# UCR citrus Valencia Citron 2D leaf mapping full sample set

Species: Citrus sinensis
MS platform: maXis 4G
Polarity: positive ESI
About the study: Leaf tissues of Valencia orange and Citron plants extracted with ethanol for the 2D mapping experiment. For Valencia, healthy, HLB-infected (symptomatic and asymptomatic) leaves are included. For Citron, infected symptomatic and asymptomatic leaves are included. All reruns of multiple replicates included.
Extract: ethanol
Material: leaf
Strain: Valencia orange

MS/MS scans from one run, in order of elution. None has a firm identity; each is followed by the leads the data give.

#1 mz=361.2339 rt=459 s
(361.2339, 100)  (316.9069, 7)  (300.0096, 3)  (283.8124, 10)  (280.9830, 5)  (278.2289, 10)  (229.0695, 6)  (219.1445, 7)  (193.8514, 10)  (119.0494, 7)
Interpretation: Best ion formula, uncertain: C20H34NaO4+. This scan alone may not settle the call.

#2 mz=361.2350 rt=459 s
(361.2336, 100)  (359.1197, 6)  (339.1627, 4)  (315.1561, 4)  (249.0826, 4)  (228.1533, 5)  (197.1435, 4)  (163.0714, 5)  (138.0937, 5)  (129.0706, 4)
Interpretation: Best ion formula, uncertain: C20H34NaO4+. This scan alone may not settle the call.

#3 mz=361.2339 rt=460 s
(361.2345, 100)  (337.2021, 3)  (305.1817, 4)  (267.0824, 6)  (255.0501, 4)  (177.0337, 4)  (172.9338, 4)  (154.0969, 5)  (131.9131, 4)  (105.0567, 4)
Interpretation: Best ion formula, uncertain: C20H34NaO4+. This scan alone may not settle the call.

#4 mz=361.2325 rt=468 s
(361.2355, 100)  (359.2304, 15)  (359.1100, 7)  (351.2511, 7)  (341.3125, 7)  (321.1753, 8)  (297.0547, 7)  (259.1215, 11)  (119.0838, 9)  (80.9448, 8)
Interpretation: Best ion formula, uncertain: C20H34NaO4+. This scan alone may not settle the call.

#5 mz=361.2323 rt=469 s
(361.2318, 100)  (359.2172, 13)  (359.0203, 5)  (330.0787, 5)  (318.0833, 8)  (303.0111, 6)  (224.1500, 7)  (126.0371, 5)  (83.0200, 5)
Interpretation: Best ion formula, uncertain: C20H34NaO4+. This scan alone may not settle the call.

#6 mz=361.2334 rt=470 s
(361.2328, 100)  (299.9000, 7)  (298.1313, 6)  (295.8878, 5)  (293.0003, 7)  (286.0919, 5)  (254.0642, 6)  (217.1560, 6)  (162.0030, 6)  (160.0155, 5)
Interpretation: Best ion formula, uncertain: C20H34NaO4+. This scan alone may not settle the call.

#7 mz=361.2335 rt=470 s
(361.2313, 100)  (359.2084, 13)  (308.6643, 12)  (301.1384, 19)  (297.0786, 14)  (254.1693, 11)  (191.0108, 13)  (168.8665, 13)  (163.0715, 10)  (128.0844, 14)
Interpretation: Best ion formula, uncertain: C20H34NaO4+. This scan alone may not settle the call.

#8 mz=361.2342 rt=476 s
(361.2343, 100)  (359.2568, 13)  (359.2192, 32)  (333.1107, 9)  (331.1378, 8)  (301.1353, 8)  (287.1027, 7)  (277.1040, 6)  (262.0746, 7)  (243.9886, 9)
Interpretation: Best ion formula, uncertain: C20H34NaO4+. This scan alone may not settle the call.

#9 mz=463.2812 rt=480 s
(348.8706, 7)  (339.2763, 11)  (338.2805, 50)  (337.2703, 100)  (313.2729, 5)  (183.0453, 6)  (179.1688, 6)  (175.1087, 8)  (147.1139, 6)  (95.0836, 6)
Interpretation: [M+H]+ of C23H43O7P; a weak lead is CCCCCC=CCC=CCCCCCCCC(=O)OCC(O)COP(=O)(O)OCC or something close to it. This scan alone may not settle the call.
Candidates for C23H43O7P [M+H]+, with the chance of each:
CCCCCC=CCC=CCCCCCCCC(=O)OCC(O)COP(=O)(O)OCC (62%)
not listed (38%)
Annotated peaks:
337.2703 = C21H37O3+
313.2729 = C19H37O3+

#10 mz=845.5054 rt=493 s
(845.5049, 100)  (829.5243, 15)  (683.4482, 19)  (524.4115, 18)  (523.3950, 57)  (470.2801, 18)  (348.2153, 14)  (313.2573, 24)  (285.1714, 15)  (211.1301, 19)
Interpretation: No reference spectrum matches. Formula: undetermined. Precursor loses C6H10O5 to 683.4482.

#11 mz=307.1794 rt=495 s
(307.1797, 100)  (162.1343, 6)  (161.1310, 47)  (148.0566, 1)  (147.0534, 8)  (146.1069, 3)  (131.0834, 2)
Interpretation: The ion is C20H23N2O+. Likely class: Diazanaphthalenes. This scan alone may not settle the call.
Annotated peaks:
307.1797 = precursor
161.1310 = C12H17+

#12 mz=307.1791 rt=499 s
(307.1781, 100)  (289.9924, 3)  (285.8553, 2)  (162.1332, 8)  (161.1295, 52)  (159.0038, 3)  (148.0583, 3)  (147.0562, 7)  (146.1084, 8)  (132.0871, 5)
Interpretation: The ion is C20H23N2O+. This scan alone may not settle the call.

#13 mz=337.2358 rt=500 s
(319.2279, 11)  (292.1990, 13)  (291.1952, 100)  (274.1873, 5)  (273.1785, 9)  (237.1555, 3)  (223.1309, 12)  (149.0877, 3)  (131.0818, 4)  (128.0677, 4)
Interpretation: The ion is C20H33O4+. This scan alone may not settle the call.
Annotated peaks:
319.2279 = C20H31O3+ (loss of H2O)
291.1952 = C18H27O3+ (loss of C2H6O)
223.1309 = C13H19O3+

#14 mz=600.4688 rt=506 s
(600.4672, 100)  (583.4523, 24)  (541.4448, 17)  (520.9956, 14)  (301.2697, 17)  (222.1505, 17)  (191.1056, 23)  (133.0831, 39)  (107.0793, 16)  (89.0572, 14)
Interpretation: Best ion formula, uncertain: C30H66NO10+. This scan alone may not settle the call.

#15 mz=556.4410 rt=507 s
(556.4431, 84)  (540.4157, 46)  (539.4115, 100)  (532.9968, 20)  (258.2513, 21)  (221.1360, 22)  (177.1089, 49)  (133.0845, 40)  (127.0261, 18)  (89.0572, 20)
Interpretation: Ion C28H62NO9+, likely [M+NH4]+ of C28H58O9; structure open.

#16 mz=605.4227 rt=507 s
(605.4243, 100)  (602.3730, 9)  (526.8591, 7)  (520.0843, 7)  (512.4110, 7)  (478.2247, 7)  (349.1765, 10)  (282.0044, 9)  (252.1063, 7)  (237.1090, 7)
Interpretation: The ion is C30H62NaO10+. Another ion of the same compound would help confirm this.

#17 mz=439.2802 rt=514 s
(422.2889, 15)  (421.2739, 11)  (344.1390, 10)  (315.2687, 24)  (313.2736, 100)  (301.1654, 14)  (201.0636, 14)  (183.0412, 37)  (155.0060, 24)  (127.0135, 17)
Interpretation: Best ion formula, uncertain: C21H44O7P+. Likely class: Glycerophospholipids.
Candidates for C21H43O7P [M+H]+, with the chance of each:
CCCCCCCCCCCCCCCC(=O)OCC(O)COP(=O)(O)OCC (43%)
CCCCCCCCCCCCCCCC(=O)OCC(O)COP(=O)(OC)OC (5%)
not listed (52%)
Annotated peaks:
313.2736 = C19H37O3+
183.0412 = C5H12O5P+

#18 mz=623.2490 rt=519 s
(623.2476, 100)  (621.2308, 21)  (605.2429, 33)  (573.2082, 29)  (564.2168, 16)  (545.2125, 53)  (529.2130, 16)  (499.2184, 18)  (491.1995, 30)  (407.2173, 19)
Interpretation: Best ion formula, uncertain: C35H35N4O7+. Likely class: Tetrapyrroles and derivatives.
Annotated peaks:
623.2476 = precursor
605.2429 = C35H33N4O6+ (loss of H2O)
573.2082 = C34H29N4O5+ (loss of CH6O2)
529.2130 = C34H29N2O4+ (loss of CH6N2O3)

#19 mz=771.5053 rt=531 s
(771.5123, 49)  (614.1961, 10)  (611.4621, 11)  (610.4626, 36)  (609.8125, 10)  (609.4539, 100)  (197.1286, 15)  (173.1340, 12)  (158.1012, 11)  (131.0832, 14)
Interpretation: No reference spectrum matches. Formula: undetermined. Precursor loses C6H10O5 to 609.4539.

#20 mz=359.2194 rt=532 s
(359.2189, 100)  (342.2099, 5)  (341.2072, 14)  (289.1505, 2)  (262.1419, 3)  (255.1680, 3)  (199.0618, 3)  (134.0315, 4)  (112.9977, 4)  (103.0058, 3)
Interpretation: Best ion formula, uncertain: C20H32NaO4+.

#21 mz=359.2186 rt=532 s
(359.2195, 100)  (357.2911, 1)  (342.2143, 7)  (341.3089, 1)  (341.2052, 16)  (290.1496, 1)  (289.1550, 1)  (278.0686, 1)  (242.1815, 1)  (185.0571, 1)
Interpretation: Best ion formula, uncertain: C20H32NaO4+.
Annotated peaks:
359.2195 = precursor
341.2052 = C20H30NaO3+ (loss of H2O)
185.0571 = C10H10NaO2+

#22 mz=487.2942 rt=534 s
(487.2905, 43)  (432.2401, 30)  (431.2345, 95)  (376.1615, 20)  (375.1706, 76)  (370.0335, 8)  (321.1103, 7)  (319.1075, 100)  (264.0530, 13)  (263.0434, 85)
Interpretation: Ion C29H44O4P+, likely [M+H]+ of C29H43O4P; structure open. This scan alone may not settle the call.
Candidates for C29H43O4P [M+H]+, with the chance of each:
CC(C)(C)c1cc2c(c(C(C)(C)C)c1)OP(=O)(O)Oc1c(cc(C(C)(C)C)cc1C(C)(C)C)C2 (33%)
not listed (67%)
Annotated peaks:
487.2905 = precursor
431.2345 = C25H36O4P+ (loss of C4H8)
375.1706 = C21H28O4P+
319.1075 = C17H20O4P+

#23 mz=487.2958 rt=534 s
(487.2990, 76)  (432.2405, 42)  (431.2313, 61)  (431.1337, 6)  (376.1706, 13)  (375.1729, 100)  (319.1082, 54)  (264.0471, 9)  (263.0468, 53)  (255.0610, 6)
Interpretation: [M+H]+ of C29H43O4P; best candidate, uncertain: CC(C)(C)c1cc2c(c(C(C)(C)C)c1)OP(=O)(O)Oc1c(cc(C(C)(C)C)cc1C(C)(C)C)C2. Likely class: Organic phosphoric acids and derivatives.
Candidates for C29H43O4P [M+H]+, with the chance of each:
CC(C)(C)c1cc2c(c(C(C)(C)C)c1)OP(=O)(O)Oc1c(cc(C(C)(C)C)cc1C(C)(C)C)C2 (55%)
COP1(=O)Oc2c(cc(C(C)(C)C)cc2C(C)(C)C)-c2cc(C(C)(C)C)cc(C(C)(C)C)c2O1 (3%)
CC(C)(C)c1cc(C(C)(C)C)c2cc1Cc1cc(c(C(C)(C)C)cc1C(C)(C)C)OP(=O)(O)O2 (3%)
not listed (39%)
Annotated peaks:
487.2990 = precursor
431.2313 = C25H36O4P+ (loss of C4H8)
375.1729 = C21H28O4P+
319.1082 = C17H20O4P+

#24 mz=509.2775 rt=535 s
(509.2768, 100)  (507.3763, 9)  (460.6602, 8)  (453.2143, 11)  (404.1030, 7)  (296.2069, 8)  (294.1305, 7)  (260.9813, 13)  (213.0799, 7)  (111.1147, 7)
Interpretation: Best ion formula, uncertain: C29H43NaO4P+. Another ion of the same compound would help confirm this.

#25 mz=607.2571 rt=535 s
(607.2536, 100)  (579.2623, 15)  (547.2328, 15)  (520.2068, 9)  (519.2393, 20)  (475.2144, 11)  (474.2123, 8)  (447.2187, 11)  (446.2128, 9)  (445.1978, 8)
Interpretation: Best ion formula, uncertain: C35H35N4O6+. This scan alone may not settle the call.
Annotated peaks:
607.2536 = precursor
579.2623 = C34H35N4O5+ (loss of CO)
547.2328 = C33H31N4O4+ (loss of C2H4O2)
520.2068 = C33H30NO5+ (loss of C2H5N3O)
519.2393 = C32H31N4O3+ (loss of C3H4O3)
475.2144 = C30H27N4O2+
446.2128 = C31H28NO2+

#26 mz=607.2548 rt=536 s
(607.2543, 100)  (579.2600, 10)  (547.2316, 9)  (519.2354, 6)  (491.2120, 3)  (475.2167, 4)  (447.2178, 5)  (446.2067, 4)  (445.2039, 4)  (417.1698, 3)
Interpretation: Best ion formula, uncertain: C35H35N4O6+. This scan alone may not settle the call.
Annotated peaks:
607.2543 = precursor
579.2600 = C34H35N4O5+ (loss of CO)
547.2316 = C33H31N4O4+ (loss of C2H4O2)
519.2354 = C32H31N4O3+ (loss of C3H4O3)
491.2120 = C28H31N2O6+
445.2039 = C29H25N4O+

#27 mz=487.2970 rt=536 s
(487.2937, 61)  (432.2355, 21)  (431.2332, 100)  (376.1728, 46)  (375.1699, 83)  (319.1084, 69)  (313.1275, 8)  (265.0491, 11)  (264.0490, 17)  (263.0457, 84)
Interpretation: [M+H]+ of C29H43O4P; best candidate, uncertain: CC(C)(C)c1cc2c(c(C(C)(C)C)c1)OP(=O)(O)Oc1c(cc(C(C)(C)C)cc1C(C)(C)C)C2. Likely class: Organic phosphoric acids and derivatives.
Candidates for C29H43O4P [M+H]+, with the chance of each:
CC(C)(C)c1cc2c(c(C(C)(C)C)c1)OP(=O)(O)Oc1c(cc(C(C)(C)C)cc1C(C)(C)C)C2 (54%)
COP1(=O)Oc2c(cc(C(C)(C)C)cc2C(C)(C)C)-c2cc(C(C)(C)C)cc(C(C)(C)C)c2O1 (3%)
CC(C)(C)c1cc(C(C)(C)C)c2cc1Cc1cc(c(C(C)(C)C)cc1C(C)(C)C)OP(=O)(O)O2 (3%)
not listed (40%)
Annotated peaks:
487.2937 = precursor
431.2332 = C25H36O4P+ (loss of C4H8)
375.1699 = C21H28O4P+
319.1084 = C17H20O4P+
263.0457 = C13H12O4P+

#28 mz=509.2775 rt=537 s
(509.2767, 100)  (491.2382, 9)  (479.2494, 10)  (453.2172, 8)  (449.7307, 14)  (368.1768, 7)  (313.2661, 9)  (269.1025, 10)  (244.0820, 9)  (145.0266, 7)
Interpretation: Best ion formula, uncertain: C29H43NaO4P+. Another ion of the same compound would help confirm this.

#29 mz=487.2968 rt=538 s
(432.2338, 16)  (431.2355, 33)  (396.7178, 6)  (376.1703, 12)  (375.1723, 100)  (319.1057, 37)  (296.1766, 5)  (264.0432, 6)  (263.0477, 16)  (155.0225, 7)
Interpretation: Ion C29H44O4P+, likely [M+H]+ of C29H43O4P; structure open. This scan alone may not settle the call.
Candidates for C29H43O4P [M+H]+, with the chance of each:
CC(C)(C)c1cc2c(c(C(C)(C)C)c1)OP(=O)(O)Oc1c(cc(C(C)(C)C)cc1C(C)(C)C)C2 (33%)
not listed (67%)
Annotated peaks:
431.2355 = C25H36O4P+ (loss of C4H8)
375.1723 = C21H28O4P+
319.1057 = C17H20O4P+

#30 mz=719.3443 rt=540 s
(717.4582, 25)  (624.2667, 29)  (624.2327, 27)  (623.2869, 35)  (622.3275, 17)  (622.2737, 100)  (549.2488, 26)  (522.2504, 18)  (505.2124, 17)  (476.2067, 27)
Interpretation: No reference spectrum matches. Formula: undetermined.

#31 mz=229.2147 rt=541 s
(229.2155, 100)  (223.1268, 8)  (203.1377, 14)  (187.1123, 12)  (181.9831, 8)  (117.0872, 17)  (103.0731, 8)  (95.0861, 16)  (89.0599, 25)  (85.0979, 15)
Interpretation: The ion is C14H29O2+. This scan alone may not settle the call.

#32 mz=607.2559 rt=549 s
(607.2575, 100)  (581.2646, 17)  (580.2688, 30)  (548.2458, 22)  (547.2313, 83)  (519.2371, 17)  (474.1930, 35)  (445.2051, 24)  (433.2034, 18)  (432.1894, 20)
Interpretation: Best ion formula, uncertain: C35H35N4O6+. This scan alone may not settle the call.
Annotated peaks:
547.2313 = C33H31N4O4+ (loss of C2H4O2)
519.2371 = C32H31N4O3+ (loss of C3H4O3)
432.1894 = C25H26N3O4+

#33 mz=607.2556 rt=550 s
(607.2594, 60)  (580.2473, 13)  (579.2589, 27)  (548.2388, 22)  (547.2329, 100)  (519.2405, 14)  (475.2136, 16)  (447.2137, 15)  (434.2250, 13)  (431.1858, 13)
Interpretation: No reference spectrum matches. Formula: undetermined. Precursor loses CO to 579.2589, C2H4O2 to 547.2329, C5H8O4 to 475.2136.

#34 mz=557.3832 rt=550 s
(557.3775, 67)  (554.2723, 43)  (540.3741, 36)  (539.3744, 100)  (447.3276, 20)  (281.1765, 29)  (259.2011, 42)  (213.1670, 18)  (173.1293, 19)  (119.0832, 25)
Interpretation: Best ion formula, uncertain: C34H53O6+.
